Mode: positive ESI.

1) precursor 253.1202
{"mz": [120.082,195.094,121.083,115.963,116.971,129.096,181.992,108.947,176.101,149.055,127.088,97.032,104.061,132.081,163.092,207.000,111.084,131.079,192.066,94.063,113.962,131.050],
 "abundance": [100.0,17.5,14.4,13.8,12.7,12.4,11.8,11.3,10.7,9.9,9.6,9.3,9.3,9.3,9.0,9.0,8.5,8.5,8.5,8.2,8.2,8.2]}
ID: Best ion formula, uncertain: C12H17N2O4+. Much of the strong signal is not assigned to this ion. tR 14.7 min.

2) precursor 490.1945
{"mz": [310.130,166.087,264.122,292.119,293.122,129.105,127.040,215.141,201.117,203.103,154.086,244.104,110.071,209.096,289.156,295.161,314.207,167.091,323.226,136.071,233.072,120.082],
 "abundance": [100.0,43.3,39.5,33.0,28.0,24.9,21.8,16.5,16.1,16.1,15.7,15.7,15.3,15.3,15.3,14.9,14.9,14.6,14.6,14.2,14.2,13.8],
 "annotation": ["C15H20NO6+","C9H12NO2+","C14H18NO4+","C15H18NO5+","C12H21O8+","","C6H7O3+","C15H19O+","","","C8H12NO2+","C7H18NO8+","","C15H13O+","","","","","","","","C8H10N+"]}
ID: Best ion formula, uncertain: C21H32NO12+. (p = 0.57). tR 14.1 min.

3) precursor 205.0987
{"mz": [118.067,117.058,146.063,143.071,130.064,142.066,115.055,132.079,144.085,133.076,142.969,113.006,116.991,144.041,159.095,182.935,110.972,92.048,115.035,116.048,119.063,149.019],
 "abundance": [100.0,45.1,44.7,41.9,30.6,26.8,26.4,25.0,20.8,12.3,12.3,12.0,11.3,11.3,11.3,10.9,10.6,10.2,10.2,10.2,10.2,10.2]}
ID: [M+H]+ of C11H12N2O2; best candidate, uncertain: Tryptophan, NC(Cc1c[nH]c2ccccc12)C(=O)O. Much of the strong signal is not assigned to this ion. tR 8.6 min.

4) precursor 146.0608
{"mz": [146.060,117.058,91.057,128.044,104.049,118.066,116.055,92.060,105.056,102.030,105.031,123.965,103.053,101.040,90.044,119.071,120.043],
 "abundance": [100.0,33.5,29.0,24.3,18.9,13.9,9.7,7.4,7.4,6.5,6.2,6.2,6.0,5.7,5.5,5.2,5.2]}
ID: Ion formula C9H8NO+; adduct and structure open. tR 16.0 min.

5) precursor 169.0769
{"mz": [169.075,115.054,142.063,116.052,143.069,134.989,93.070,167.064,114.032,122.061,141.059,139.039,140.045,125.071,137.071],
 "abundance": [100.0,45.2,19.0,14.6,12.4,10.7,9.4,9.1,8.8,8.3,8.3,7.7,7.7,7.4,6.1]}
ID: Likely formula C11H8N2 ([M+H]+, ion C11H9N2+). tR 14.8 min.

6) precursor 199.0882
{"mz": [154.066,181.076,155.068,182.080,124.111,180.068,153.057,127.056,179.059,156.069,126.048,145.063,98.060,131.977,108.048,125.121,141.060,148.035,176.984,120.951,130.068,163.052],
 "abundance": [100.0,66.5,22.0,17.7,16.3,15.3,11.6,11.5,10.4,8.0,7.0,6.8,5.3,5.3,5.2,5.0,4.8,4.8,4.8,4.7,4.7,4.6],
 "annotation": ["C11H8N+ (CH3NO lost)","C12H9N2+ (H2O lost)","","","","","","","","","","C10H9O+ (C2H2N2 lost)","","","","","","","","","",""]}
ID: Likely formula C12H10N2O ([M+H]+, ion C12H11N2O+). (p = 0.88). tR 16.3 min.

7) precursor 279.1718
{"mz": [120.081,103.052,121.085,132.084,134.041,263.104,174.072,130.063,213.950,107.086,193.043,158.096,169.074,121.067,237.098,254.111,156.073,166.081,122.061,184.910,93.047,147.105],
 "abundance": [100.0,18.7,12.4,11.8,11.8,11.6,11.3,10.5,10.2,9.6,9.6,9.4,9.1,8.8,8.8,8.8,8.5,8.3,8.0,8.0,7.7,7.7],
 "annotation": ["C8H10N+","","","","","","","","","C8H11+","","C11H12N+","","","","","","","C7H8NO+","","",""]}
ID: Likely formula C15H22N2O3 ([M+H]+, ion C15H23N2O3+). (p = 0.78). tR 16.3 min.

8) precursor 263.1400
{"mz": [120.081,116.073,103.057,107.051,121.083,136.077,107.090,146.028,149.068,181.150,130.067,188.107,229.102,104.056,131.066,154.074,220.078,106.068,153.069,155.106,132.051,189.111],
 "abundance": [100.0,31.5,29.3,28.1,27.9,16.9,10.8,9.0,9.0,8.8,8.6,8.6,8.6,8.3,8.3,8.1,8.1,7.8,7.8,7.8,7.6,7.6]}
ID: Best ion formula, uncertain: C14H19N2O3+. Much of the strong signal is not assigned to this ion. tR 16.4 min.

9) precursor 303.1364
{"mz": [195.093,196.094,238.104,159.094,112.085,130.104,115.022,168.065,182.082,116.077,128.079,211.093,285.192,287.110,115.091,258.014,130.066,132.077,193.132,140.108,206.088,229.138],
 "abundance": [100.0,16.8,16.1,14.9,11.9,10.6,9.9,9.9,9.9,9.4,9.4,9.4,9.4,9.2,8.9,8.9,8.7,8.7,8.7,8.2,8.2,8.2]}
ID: Formula: undetermined. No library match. tR 15.6 min.

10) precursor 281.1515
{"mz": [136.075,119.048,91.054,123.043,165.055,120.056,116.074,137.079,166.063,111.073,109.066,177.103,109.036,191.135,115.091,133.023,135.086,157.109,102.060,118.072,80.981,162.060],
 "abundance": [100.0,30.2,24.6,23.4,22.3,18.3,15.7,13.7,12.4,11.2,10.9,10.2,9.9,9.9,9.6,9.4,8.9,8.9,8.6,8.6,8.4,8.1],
 "annotation": ["C8H10NO+","C8H7O+","C7H7+","C7H7O2+","C9H9O3+","","","","","","C7H9O+","C10H13N2O+","","","","","","","","","",""]}
ID: Likely formula C14H20N2O4 ([M+H]+, ion C14H21N2O4+). (p = 0.80). tR 14.0 min.
Possible structures for C14H20N2O4 [M+H]+ (probability): 2-(5-aminopentanoylamino)-3-(4-hydroxyphenyl)propanoic acid, NCCCCC(=O)NC(Cc1ccc(O)cc1)C(=O)O 0.13 | 2-(butylcarbamoylamino)-3-(4-hydroxyphenyl)propanoic acid, CCCCNC(=O)NC(Cc1ccc(O)cc1)C(=O)O 0.06 | CCC(C)NC(=O)NC(Cc1ccc(O)cc1)C(=O)O 0.05 | CC(C)(N)CC(=O)NC(Cc1ccc(O)cc1)C(=O)O 0.05 | 2-(3-aminopentanoylamino)-3-(4-hydroxyphenyl)propanoic acid, CCC(N)CC(=O)NC(Cc1ccc(O)cc1)C(=O)O 0.05 | none of these 0.66

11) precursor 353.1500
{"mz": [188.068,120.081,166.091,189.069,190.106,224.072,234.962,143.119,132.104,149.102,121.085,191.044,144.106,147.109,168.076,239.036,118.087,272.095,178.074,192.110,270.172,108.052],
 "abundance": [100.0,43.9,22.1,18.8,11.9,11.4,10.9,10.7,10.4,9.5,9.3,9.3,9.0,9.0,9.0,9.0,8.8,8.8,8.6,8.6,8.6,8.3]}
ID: Formula: undetermined. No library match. tR 13.9 min.

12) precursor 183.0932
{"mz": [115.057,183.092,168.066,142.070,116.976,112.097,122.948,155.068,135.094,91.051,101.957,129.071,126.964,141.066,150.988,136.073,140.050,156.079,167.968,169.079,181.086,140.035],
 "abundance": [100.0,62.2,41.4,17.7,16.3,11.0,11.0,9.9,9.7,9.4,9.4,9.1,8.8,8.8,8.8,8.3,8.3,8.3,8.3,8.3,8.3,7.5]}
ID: Ion formula C12H11N2+; adduct and structure open. Much of the strong signal is not assigned to this ion. tR 16.8 min.

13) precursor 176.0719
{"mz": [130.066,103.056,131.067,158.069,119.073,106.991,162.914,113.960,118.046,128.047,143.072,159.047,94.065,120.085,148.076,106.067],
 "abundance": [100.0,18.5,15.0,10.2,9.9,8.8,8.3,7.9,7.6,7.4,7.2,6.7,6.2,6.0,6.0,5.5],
 "annotation": ["C9H8N+ (CH2O2 lost)","C8H7+ (C2H3NO2 lost)","","","","","","","","","","","C6H8N+ (C4H2O2 lost)","","C9H10NO+ (CO lost)",""]}
ID: Likely formula C10H9NO2 ([M+H]+, ion C10H10NO2+). A better scan would help confirm this. (p = 0.91). tR 13.5 min.
Possible structures for C10H9NO2 [M+H]+ (probability): Indole-3-acetic acid, O=C(O)Cc1c[nH]c2ccccc12 0.14 | 2-(1H-isoindol-1-yl)acetic acid, O=C(O)CC1N=Cc2ccccc21 0.03 | 1H-indol-3-ylmethyl formate, O=COCc1c[nH]c2ccccc12 0.03 | none of these 0.80

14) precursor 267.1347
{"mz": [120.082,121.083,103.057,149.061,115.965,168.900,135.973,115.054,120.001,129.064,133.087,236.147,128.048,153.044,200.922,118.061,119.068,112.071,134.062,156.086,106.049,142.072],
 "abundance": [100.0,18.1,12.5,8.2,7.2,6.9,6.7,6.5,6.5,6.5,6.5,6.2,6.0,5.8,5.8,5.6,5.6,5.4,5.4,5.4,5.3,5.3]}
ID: Tentative formulas, best first: C13H19N2O4+ 0.14. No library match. tR 14.9 min.

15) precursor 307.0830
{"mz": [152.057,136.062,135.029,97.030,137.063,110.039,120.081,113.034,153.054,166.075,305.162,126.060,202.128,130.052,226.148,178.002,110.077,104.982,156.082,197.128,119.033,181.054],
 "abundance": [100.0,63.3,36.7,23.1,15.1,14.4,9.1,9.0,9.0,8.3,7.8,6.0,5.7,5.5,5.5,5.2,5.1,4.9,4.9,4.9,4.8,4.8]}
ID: Formula: undetermined. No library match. tR 13.6 min.

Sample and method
Organism: Pseudomonas aeruginosa
Acquired on: maXis
Preparation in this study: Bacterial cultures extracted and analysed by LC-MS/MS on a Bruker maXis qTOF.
Genotype: phzF2 transposon insertion mutant
Strain: PAO1 phzF2 transposon mutant
Project: Paeruginosa PAO1 - PhzF2 metabolomics
